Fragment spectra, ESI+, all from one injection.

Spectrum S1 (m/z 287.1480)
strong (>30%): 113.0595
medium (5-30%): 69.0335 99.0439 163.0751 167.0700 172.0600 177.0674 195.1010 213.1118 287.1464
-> Tentatively C=C(C)C(=O)OCCOCCOCCOC(=O)C(=C)C (C14H22O6, [M+H]+). (p = 0.51). RT = 152 s.
Assigned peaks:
  m/z 69.0335 C4H5O+
  m/z 99.0439 C5H7O2+
  m/z 113.0595 C6H9O2+
  m/z 167.0700 C9H11O3+
  m/z 195.1010 C11H15O3+ (C3H8O3 lost)
  m/z 213.1118 C11H17O4+ (C3H6O2 lost)
  m/z 287.1464 C14H23O6+ (precursor)
Ranked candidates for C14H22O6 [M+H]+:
  C=C(C)C(=O)OCCOCCOCCOC(=O)C(=C)C 0.51
  8-[2-(2-methylprop-2-enoyloxy)ethoxy]-8-oxooctanoic acid, C=C(C)C(=O)OCCOC(=O)CCCCCCC(=O)O 0.03
  not listed 0.46

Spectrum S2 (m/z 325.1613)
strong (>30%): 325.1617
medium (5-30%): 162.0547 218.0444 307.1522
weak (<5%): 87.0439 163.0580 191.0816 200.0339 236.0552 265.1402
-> The ion is C15H26NaO6+. This scan alone may not settle the call. RT = 153 s

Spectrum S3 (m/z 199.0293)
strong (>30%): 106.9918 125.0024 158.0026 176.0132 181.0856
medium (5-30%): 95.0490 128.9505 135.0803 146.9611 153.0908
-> Unassigned. RT = 152 s

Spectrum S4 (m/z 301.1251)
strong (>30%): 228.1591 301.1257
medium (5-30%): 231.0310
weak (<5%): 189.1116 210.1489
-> Ion formula probably C12H22NaO7+. Another ion of the same compound would help confirm this. RT = 152 s

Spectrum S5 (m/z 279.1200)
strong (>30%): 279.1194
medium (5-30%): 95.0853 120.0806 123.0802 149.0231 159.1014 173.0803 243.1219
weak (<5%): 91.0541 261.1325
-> By mass alone: 159.1014 C8H15O3+, 123.0802 C8H11O+, 120.0806 C8H10N+, 95.0853 C7H11+, 91.0541 C7H7+. Commonly read as 120.0806 (phenylalanine immonium), 91.0541 (benzyl or tropylium), though other structures fit. RT = 155 s

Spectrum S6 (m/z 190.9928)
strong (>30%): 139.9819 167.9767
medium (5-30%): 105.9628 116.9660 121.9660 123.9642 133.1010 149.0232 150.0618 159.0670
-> Likely inorganic or metal-containing ion. This scan alone may not settle the call. (p = 0.78). RT = 153 s

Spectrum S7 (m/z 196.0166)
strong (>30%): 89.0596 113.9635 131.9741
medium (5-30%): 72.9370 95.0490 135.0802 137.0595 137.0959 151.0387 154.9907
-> Reads as iron adduct ion (FeC6H10N3O+). (p = 0.52). RT = 150 s

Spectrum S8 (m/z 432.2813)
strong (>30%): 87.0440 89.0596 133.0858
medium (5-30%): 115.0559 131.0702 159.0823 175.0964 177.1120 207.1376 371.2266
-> Tentatively Nonaethylene glycol, OCCOCCOCCOCCOCCOCCOCCOCCOCCO (C18H38O10, [M+NH4]+). (p = 0.59). RT = 153 s.
Assigned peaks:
  m/z 87.0440 C4H7O2+
  m/z 89.0596 C4H9O2+
  m/z 131.0702 C6H11O3+
  m/z 133.0858 C6H13O3+
  m/z 175.0964 C8H15O4+
  m/z 177.1120 C8H17O4+
  m/z 207.1376 C13H19O2+
  m/z 371.2266 C16H35O9+ (C2H7NO lost)
Ranked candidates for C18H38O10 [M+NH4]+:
  Nonaethylene glycol, OCCOCCOCCOCCOCCOCCOCCOCCOCCO 0.59
  CCOC(O)COCCOCCOCCOCCOCCOCCOCCO 0.04
  not listed 0.37

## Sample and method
Source given for the study: built environment
MS platform: Q Exactive
Study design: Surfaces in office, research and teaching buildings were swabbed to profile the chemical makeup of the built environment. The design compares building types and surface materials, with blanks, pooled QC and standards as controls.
Material: metal surface swab
Extract: 50% ethanol
Surface location: building_door_handle
Method: C18 positive ESI Q Exactive Plus
Setting: teaching building
Study: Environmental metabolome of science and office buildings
